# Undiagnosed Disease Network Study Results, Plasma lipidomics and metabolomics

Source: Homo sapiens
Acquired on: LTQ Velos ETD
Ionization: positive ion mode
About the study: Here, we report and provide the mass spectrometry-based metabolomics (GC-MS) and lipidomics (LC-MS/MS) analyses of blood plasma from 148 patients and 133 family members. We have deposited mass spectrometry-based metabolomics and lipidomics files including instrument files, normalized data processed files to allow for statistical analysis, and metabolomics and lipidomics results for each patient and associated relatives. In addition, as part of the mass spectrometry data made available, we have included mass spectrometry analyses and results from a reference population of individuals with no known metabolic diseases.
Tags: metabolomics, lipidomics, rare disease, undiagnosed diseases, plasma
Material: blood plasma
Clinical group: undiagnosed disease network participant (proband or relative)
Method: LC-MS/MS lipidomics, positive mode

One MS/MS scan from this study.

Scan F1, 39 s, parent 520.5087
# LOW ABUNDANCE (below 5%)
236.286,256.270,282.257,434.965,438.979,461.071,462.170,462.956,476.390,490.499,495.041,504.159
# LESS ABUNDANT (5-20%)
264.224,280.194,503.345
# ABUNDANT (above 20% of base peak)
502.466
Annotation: Ion formula C34H66NO2+; adduct and structure open. This scan alone may not settle the call. Some main peaks are unassigned, so the spectrum may be mixed.
